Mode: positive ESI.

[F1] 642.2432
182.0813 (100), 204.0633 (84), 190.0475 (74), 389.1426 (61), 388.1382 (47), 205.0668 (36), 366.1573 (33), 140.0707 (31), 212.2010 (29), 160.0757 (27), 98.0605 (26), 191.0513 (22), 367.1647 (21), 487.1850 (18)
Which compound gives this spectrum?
By mass alone: 160.0757 C10H10NO+, 140.0707 C7H10NO2+, 98.0605 C5H8NO+. Formula candidates: C33H37N3NaO9+, score 0.17. Retention time: 11.4 min.

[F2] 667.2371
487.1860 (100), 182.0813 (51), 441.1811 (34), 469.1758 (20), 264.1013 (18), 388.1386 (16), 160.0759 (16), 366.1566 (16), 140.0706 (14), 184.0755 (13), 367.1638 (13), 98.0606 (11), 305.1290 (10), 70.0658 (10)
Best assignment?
By mass alone: 140.0706 C7H10NO2+, 98.0606 C5H8NO+. Retention time: 11.3 min.

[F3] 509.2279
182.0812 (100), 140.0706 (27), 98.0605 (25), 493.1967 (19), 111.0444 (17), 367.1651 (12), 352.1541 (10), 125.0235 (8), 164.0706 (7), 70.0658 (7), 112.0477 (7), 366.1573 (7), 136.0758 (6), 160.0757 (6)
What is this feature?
Formula candidates: C28H33N2O7+, score 0.60. If right, neutral C28H32N2O7, [M+H]+. Under C28H33N2O7+: assigned ions: 493.1967 C27H29N2O7+, 367.1651 C21H23N2O4+, 352.1541 C21H22NO4+, 182.0812 C9H12NO3+, 164.0706 C9H10NO2+, 160.0757 C10H10NO+, 140.0706 C7H10NO2+, 136.0758 C8H10NO+, 125.0235 C6H5O3+, 111.0444 C6H7O2+, 98.0605 C5H8NO+, 70.0658 C4H8N+. Retention time: 11.3 min.

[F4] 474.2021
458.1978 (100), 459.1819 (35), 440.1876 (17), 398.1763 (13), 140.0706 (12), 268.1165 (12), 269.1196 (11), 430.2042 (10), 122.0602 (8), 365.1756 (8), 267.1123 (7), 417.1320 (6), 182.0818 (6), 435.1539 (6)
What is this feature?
By mass alone: 140.0706 C7H10NO2+, 122.0602 C7H8NO+. Retention time: 11.2 min.

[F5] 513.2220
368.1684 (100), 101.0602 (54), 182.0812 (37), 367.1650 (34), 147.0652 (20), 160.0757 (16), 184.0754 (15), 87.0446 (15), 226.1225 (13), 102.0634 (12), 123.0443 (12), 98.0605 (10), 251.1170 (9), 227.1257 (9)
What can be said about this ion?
Precursor loses C6H10O4 to 367.1650. By mass alone: 160.0757 C10H10NO+, 147.0652 C6H11O4+, 123.0443 C7H7O2+, 101.0602 C5H9O2+, 98.0605 C5H8NO+, 87.0446 C4H7O2+. Retention time: 11.2 min.

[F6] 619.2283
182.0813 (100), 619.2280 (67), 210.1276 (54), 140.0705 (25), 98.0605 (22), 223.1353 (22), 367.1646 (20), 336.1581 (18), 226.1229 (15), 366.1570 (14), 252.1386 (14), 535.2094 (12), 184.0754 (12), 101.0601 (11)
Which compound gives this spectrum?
By mass alone: 140.0705 C7H10NO2+, 101.0601 C5H9O2+, 98.0605 C5H8NO+. Retention time: 11.2 min.

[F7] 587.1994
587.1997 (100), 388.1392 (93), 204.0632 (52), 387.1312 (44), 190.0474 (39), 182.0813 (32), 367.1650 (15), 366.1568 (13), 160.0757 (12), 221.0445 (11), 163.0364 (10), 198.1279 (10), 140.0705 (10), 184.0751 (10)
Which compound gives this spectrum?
By mass alone: 160.0757 C10H10NO+, 140.0705 C7H10NO2+. Retention time: 11.4 min.

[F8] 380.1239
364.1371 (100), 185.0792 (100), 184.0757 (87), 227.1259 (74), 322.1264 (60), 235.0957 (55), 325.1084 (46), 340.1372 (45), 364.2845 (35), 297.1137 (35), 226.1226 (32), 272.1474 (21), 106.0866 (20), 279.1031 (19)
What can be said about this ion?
By mass alone: 106.0866 C4H12NO2+. Retention time: 11.3 min.

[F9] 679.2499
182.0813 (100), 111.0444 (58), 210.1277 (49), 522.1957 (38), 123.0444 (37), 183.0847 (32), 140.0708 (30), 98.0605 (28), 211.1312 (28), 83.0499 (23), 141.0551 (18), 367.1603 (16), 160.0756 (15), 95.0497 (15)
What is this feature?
By mass alone: 160.0756 C10H10NO+, 141.0551 C7H9O3+, 140.0708 C7H10NO2+, 123.0444 C7H7O2+, 111.0444 C6H7O2+, 98.0605 C5H8NO+, 95.0497 C6H7O+. Retention time: 11.1 min.

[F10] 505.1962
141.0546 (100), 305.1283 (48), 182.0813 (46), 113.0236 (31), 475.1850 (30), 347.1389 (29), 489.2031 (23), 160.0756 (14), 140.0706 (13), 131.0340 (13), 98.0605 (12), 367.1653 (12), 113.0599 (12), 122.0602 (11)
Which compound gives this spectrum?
By mass alone: 160.0756 C10H10NO+, 141.0546 C7H9O3+, 140.0706 C7H10NO2+, 131.0340 C5H7O4+, 122.0602 C7H8NO+, 113.0599 C6H9O2+, 113.0236 C5H5O3+, 98.0605 C5H8NO+. Formula candidates: C20H33N4O9S+, score 0.16. Retention time: 11.3 min.

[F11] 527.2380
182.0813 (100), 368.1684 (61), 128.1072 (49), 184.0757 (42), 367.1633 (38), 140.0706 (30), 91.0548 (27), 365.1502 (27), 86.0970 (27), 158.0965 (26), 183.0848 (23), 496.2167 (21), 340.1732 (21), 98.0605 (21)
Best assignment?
By mass alone: 158.0965 C11H12N+, 140.0706 C7H10NO2+, 128.1072 C7H14NO+, 98.0605 C5H8NO+, 91.0548 C7H7+, 86.0970 C5H12N+. Often a marker: 91.0548 (benzyl or tropylium); isomers are possible. Retention time: 11.2 min.

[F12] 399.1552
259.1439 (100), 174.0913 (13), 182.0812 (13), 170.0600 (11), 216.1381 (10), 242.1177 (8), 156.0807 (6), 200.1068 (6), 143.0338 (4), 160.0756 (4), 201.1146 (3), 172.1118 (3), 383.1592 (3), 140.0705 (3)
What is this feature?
By mass alone: 174.0913 C11H12NO+, 156.0807 C11H10N+. Retention time: 11.2 min.

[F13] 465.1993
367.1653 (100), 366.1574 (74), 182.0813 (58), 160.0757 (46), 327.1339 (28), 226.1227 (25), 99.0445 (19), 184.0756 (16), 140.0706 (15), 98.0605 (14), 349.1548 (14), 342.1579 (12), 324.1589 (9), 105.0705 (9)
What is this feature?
By mass alone: 160.0757 C10H10NO+, 140.0706 C7H10NO2+, 105.0705 C8H9+, 99.0445 C5H7O2+, 98.0605 C5H8NO+. Retention time: 11.2 min.

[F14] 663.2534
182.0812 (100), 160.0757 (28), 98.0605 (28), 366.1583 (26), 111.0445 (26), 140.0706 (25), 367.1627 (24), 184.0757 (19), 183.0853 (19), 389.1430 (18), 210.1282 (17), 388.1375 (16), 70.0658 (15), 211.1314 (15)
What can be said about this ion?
By mass alone: 160.0757 C10H10NO+, 140.0706 C7H10NO2+, 111.0445 C6H7O2+, 98.0605 C5H8NO+. Formula candidates: C27H43N4O13S+, score 0.09. Retention time: 11.3 min.

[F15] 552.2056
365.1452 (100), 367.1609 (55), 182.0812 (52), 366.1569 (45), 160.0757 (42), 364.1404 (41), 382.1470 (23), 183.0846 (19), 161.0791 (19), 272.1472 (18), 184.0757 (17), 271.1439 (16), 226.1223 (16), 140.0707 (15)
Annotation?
By mass alone: 160.0757 C10H10NO+, 140.0707 C7H10NO2+. Retention time: 11.4 min.

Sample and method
Species named by the depositors: Streptomyces
Mass spectrometer: Q Exactive
Run details: extract: methanol; genotype: wild type
Title: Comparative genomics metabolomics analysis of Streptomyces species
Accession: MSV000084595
